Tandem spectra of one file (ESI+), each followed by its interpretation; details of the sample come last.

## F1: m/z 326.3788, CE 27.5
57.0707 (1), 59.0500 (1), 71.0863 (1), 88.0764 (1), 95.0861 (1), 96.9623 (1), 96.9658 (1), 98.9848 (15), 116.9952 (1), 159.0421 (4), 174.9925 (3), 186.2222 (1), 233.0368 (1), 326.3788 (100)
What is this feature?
Ion formula probably C22H48N+. Retention 957 s.

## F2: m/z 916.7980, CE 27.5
67.0551 (49, C5H7+), 69.0707 (27, C5H9+), 71.0864 (12, C5H11+), 79.0549 (10, C6H7+), 81.0706 (69, C6H9+), 83.0863 (35, C6H11+), 93.0707 (21, C7H9+), 95.0862 (76, C7H11+), 97.1018 (29, C7H13+), 107.0861 (21, C8H11+), 109.1018 (48, C8H13+), 111.1174 (11, C8H15+), 119.0860 (10, C9H11+), 121.1017 (47), 123.1173 (28), 133.1016 (12, C10H13+), 135.1172 (36), 137.1328 (14), 147.1174 (12, C11H15+), 149.1329 (26), 151.1487 (11, C11H19+), 161.1329 (9, C12H17+), 163.1485 (12, C12H19+), 175.1485 (13, C13H19+), 247.2428 (8, C18H31+), 261.2220 (14, C18H29O+), 263.2378 (18, C18H31O+), 265.2533 (21, C18H33O+), 337.2745 (12, C21H37O3+), 339.2905 (21, C21H39O3+), 525.4693 (9, C36H61O2+), 599.5046 (67, C39H67O4+), 601.5202 (100, C39H69O4+), 603.5344 (22), 617.5135 (16), 881.7572 (8)
Annotation?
Ion formula probably C57H106NO7+. Retention 958 s.

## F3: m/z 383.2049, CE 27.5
57.0708 (1, C4H9+ from *CCCC), 71.0862 (1, C5H11+), 81.0705 (1, C6H9+), 85.1018 (1), 95.0861 (1, C7H11+), 96.9637 (1), 120.9876 (1), 155.1432 (1), 207.0633 (1, C9H12NaO4+ (loss of C9H20O3)), 225.0735 (1, C9H14NaO5+ (loss of C9H18O2)), 253.0691 (1, C10H14NaO6+ (loss of C8H18O)), 267.1208 (8, C12H20NaO5+ (loss of C6H12O2)), 271.0796 (1, C10H16NaO7+ (loss of C8H16)), 281.1366 (5, C13H22NaO5+ (loss of C5H10O2)), 327.1420 (18, C14H24NaO7+ (loss of C4H8)), 383.2047 (100, precursor)
What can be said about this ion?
[M+Na]+ of C18H32O7, probably Tributyl citrate, CCCCOC(=O)CC(O)(CC(=O)OCCCC)C(=O)OCCCC. Retention 958 s.
Candidates for C18H32O7 [M+Na]+, with the chance of each: Tributyl citrate, CCCCOC(=O)CC(O)(CC(=O)OCCCC)C(=O)OCCCC: 0.89; tris(2-methylpropyl) 2-hydroxypropane-1,2,3-tricarboxylate, CC(C)COC(=O)CC(O)(CC(=O)OCC(C)C)C(=O)OCC(C)C: 0.06; not listed: 0.05

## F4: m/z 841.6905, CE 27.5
65.0499 (1), 67.0550 (2, C5H7+), 69.0708 (2, C5H9+), 71.0863 (2, C5H11+), 81.0706 (3, C6H9+), 83.0863 (3, C6H11+), 85.1019 (1, C6H13+), 95.0862 (4, C7H11+), 96.9619 (1), 96.9654 (1), 97.1017 (2, C7H13+), 109.1018 (2, C8H13+), 111.1174 (1, C8H15+), 121.1017 (1), 123.1172 (1), 135.1170 (2), 265.1777 (2), 291.1943 (1, C16H28NaO3+), 293.2094 (14, C16H30NaO3+), 319.2252 (7, C18H32NaO3+), 321.2406 (20, C18H34NaO3+), 347.2564 (1), 521.4581 (2), 523.4735 (1), 543.4420 (1), 545.4553 (1), 549.4888 (1), 551.4971 (1), 559.4345 (10, C33H60NaO5+), 571.4719 (1), 585.4499 (16, C35H62NaO5+), 587.4657 (5, C35H64NaO5+), 613.4813 (11, C37H66NaO5+), 615.4974 (3, C37H68NaO5+), 641.5126 (5, C39H70NaO5+), 841.6902 (100, precursor)
Identity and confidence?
Ion formula probably C51H94NaO7+. Retention 959 s.

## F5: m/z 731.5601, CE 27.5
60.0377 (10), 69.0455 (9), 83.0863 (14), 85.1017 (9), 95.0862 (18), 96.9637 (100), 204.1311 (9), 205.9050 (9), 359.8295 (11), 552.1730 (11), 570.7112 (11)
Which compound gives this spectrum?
Ion formula C43H80KO6+; adduct and structure open. This ion alone may not settle the call. Some main peaks are unassigned, so the spectrum may be mixed. Retention 959 s.

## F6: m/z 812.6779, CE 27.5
57.0708 (36, C4H9+), 67.0551 (53, C5H7+), 69.0707 (33, C5H9+), 71.0863 (41, C5H11+), 79.0550 (15, C6H7+), 81.0706 (97, C6H9+), 83.0863 (34, C6H11+), 85.1019 (29, C6H13+), 91.0549 (25, C7H7+), 93.0706 (30, C7H9+), 95.0862 (100, C7H11+), 97.1018 (29, C7H13+), 105.0705 (25, C8H9+), 107.0861 (34, C8H11+), 109.1017 (53, C8H13+), 119.0861 (31, C9H11+), 121.1017 (51), 123.1173 (37), 133.1016 (30, C10H13+), 135.1172 (34), 137.1329 (17), 147.1172 (19, C11H15+), 149.1328 (21), 161.1328 (25, C12H17+), 163.1485 (15, C12H19+), 175.1486 (14, C13H19+), 197.0814 (41, C10H13O4+), 203.1799 (23, C15H23+), 227.1283 (19, C12H19O4+), 229.1804 (17, C13H25O3+), 337.2744 (15, C21H37O3+), 491.4109 (56, C31H55O4+), 495.4419 (21, C31H59O4+), 515.4108 (14, C33H55O4+), 517.4266 (23, C33H57O4+), 549.4894 (20, C35H65O4+)
What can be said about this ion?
Ion C51H90NO6+, likely [M+NH4]+ of C51H86O6; structure open. Retention 959 s.

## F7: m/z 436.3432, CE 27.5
57.0708 (14, C4H9+), 66.0801 (8), 66.0819 (30), 71.0863 (28, C5H11+), 86.0099 (4), 89.0603 (12), 96.9224 (10), 96.9619 (4), 96.9647 (12), 106.9126 (4), 133.0863 (8), 149.0237 (100, C8H5O3+), 155.0702 (4, C8H11O3+), 164.9208 (18), 167.0342 (31, C8H7O4+), 191.0707 (16, C11H11O3+), 209.0813 (20, C11H13O4+), 232.9080 (22), 244.2713 (4), 268.0851 (4), 280.7890 (3), 300.8973 (5), 384.7503 (4), 391.0682 (4)
Annotation?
Tentatively Diisononyl phthalate, CC(C)CCCCCCOC(=O)c1ccccc1C(=O)OCCCCCCC(C)C or a related isomer (C26H42O4, [M+NH4]+). Class: Benzene and substituted derivatives. Retention 960 s.
Candidates for C26H42O4 [M+NH4]+, with the chance of each: Diisononyl phthalate, CC(C)CCCCCCOC(=O)c1ccccc1C(=O)OCCCCCCC(C)C: 0.34; Dinonyl phthalate, CCCCCCCCCOC(=O)c1ccccc1C(=O)OCCCCCCCCC: 0.06; Octyl decyl phthalate, CCCCCCCCCCOC(=O)c1ccccc1C(=O)OCCCCCCCC: 0.04; not listed: 0.56

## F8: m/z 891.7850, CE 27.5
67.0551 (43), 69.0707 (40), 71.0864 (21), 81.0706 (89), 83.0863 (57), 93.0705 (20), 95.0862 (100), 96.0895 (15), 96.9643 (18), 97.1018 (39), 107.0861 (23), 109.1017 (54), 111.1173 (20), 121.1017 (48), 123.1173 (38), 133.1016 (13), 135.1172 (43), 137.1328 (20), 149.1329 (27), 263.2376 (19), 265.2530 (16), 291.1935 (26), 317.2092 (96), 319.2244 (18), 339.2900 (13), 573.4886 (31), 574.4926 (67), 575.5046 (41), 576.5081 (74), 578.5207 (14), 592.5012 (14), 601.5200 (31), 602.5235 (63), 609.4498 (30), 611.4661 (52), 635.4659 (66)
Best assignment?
Ion formula probably C55H104NO7+. Retention 960 s.

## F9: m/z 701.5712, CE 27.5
57.0708 (10, C4H9+), 69.0706 (4, C5H9+), 71.0499 (4, C4H7O+), 71.0863 (6, C5H11+), 77.9501 (4), 77.9523 (4), 81.0706 (7, C6H9+), 83.0863 (11, C6H11+), 85.0656 (4, C5H9O+), 85.1019 (6, C6H13+), 95.0861 (11, C7H11+), 96.9632 (6), 97.1018 (6, C7H13+), 109.1018 (7, C8H13+), 121.1017 (4), 123.1172 (4), 135.1175 (6), 158.9645 (4), 167.0561 (5, C5H11O6+), 225.0442 (7), 226.9522 (4), 333.2051 (4, C18H30NaO4+), 371.1633 (4), 397.3330 (8, C24H45O4+), 409.3327 (6, C25H45O4+), 419.3143 (6, C24H44NaO4+), 423.3481 (8), 431.3154 (6, C25H44NaO4+), 437.3640 (4, C27H49O4+), 445.3311 (10, C26H46NaO4+), 451.3799 (11, C28H51O4+), 473.3630 (5, C28H50NaO4+), 479.4113 (5), 591.5377 (6, C38H71O4+ (loss of C4H7NaO2)), 599.5035 (4, C37H68NaO4+ (loss of C5H10O2)), 701.5709 (100, precursor)
Identity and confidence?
Ion formula probably C42H78NaO6+. Retention 961 s.

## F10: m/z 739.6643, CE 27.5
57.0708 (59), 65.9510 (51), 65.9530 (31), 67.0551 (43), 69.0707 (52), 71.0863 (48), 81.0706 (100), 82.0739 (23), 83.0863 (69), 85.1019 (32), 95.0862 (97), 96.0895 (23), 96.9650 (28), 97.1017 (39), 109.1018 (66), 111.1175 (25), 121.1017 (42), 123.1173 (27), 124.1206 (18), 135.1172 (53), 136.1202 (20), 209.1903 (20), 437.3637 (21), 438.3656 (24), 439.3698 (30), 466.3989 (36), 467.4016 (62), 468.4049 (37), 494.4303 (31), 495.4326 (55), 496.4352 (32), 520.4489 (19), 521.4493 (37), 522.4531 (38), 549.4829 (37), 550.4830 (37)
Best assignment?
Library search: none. No confident formula. Low-mass fragments fit 111.1175 C8H15+, 109.1018 C8H13+, 97.1017 C7H13+, 95.0862 C7H11+, 85.1019 C6H13+, 83.0863 C6H11+, 81.0706 C6H9+, 71.0863 C5H11+, 69.0707 C5H9+, 67.0551 C5H7+. Retention 962 s.

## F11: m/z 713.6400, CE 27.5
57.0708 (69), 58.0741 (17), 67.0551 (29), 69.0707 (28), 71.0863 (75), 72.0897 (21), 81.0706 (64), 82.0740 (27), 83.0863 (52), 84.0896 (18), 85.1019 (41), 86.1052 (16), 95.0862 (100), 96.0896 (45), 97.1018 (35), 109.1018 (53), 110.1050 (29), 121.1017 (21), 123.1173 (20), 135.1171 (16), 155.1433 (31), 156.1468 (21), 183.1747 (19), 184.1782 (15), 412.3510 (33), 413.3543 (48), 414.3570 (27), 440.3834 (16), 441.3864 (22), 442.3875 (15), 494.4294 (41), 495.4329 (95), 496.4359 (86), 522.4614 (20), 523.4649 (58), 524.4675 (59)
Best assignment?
Ion formula C42H85N2O6+; adduct and structure open. This ion alone may not settle the call. Retention 963 s.

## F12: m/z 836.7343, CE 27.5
67.0551 (30, C5H7+), 69.0707 (44, C5H9+), 71.0863 (49, C5H11+), 81.0706 (74, C6H9+), 83.0862 (65, C6H11+), 85.1019 (31, C6H13+), 95.0861 (100, C7H11+), 97.1018 (51, C7H13+), 107.0861 (13, C8H11+), 109.1017 (73, C8H13+), 111.1173 (34, C8H15+), 121.1016 (39), 123.1173 (41), 127.1121 (13, C8H15O+), 133.1015 (11, C10H13+), 135.1172 (33), 137.1328 (20), 147.1169 (10, C11H15+), 149.1327 (15), 151.1483 (11, C11H19+), 155.1433 (14, C10H19O+), 245.2269 (11, C18H29+), 263.2378 (11, C18H31O+), 265.2531 (17, C18H33O+), 271.2273 (17, C16H31O3+), 299.2587 (17, C18H35O3+), 521.4576 (92, C33H61O4+), 523.4734 (25, C33H63O4+), 537.4526 (64, C33H61O5+), 549.4891 (53, C35H65O4+), 563.4679 (57, C35H63O5+), 565.4832 (25), 577.5197 (11), 591.4997 (54, C37H67O5+), 593.5157 (16, C37H69O5+), 619.5305 (42, C39H71O5+)
Best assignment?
Ion formula probably C51H98NO7+. Retention 964 s.

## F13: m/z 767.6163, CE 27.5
57.0708 (4, C4H9+), 67.0550 (6, C5H7+), 69.0707 (6, C5H9+), 71.0863 (3, C5H11+), 74.0972 (13), 75.1006 (2), 81.0706 (9, C6H9+), 83.0862 (7, C6H11+), 85.1020 (2, C6H13+), 93.0705 (2, C7H9+), 95.0862 (11, C7H11+), 96.9630 (5), 97.1018 (7, C7H13+), 107.0861 (2, C8H11+), 109.1017 (8, C8H13+), 111.1173 (3, C8H15+), 121.1017 (8), 123.1174 (3), 135.1171 (5), 137.1328 (2), 149.1330 (2), 191.1800 (2, C14H23+), 209.1906 (4, C14H25O+), 237.2218 (3, C16H29O+), 465.3964 (2, C29H53O4+), 485.3621 (2, C29H50NaO4+), 487.3762 (3), 491.4106 (16), 513.3928 (20, C31H54NaO4+), 519.4424 (20), 541.4238 (21, C33H58NaO4+), 547.4731 (4), 569.4544 (3), 573.4902 (2), 595.4720 (3, C37H64NaO4+ (loss of C10H20O2)), 767.6168 (100, precursor)
Which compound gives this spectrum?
Ion formula probably C47H84NaO6+. Retention 964 s.

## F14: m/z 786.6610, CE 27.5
57.0708 (100, C4H9+), 67.0551 (64, C5H7+), 69.0707 (32, C5H9+), 71.0864 (48, C5H11+), 79.0550 (21, C6H7+), 81.0706 (92, C6H9+), 83.0863 (46, C6H11+), 85.1018 (27, C6H13+), 91.0549 (28, C7H7+), 93.0705 (33, C7H9+), 95.0862 (95, C7H11+), 97.1018 (27, C7H13+), 105.0704 (22, C8H9+), 107.0861 (25, C8H11+), 109.1017 (67, C8H13+), 117.0703 (20, C9H9+), 119.0860 (30, C9H11+), 121.1016 (38), 123.1173 (28), 127.1122 (35, C8H15O+), 131.0859 (34, C10H11+), 133.1015 (29, C10H13+), 135.1172 (32), 145.1015 (21, C11H13+), 147.1171 (19, C11H15+), 149.1329 (16), 159.1171 (18, C12H15+), 161.1327 (20, C12H17+), 163.1486 (15, C12H19+), 173.1328 (17, C13H17+), 201.1641 (20, C15H21+), 439.3794 (49, C27H51O4+), 465.3949 (33, C29H53O4+), 513.3952 (36, C33H53O4+), 575.5040 (22), 625.5204 (19, C41H69O4+ (loss of C8H19NO2))
Which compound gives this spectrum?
Ion C49H88NO6+, likely [M+NH4]+ of C49H84O6; structure open. Class: Glycerolipids. Retention 964 s.

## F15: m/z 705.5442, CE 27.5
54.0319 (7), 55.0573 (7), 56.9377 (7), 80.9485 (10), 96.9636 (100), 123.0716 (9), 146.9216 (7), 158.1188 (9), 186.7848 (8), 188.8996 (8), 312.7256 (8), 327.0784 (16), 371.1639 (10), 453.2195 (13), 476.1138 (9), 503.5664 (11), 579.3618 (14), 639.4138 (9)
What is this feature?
Ion formula probably C39H78O8P+. This scan alone may not settle the call. Some main peaks are unassigned, so the spectrum may be mixed. Retention 965 s.

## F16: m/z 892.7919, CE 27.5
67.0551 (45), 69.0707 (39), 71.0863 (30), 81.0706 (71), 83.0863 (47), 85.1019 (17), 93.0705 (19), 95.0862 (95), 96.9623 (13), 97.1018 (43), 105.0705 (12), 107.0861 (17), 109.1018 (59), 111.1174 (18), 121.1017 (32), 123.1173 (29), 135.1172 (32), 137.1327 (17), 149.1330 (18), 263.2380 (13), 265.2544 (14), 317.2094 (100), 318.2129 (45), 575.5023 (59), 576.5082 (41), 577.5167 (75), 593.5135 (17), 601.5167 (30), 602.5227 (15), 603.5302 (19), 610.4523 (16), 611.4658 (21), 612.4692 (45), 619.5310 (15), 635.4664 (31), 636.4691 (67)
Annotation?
Ion formula probably C55H104NO7+. The selected precursor is its M+2 isotope peak. Retention 965 s.

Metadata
Organism: Homo sapiens
Instrument: Thermo Q Exactive Orbitrap
Preparation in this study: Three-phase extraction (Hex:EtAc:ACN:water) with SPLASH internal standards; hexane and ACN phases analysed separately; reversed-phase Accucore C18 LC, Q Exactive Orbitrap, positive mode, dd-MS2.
This injection: clinical group: healthy; extract: hexane phase (neutral lipids); material: adipose tissue; chromatography: Reversed phase; Thermo Accucore C18 (150 x 2.1mm,2.6um); extraction phase: HEX
Project: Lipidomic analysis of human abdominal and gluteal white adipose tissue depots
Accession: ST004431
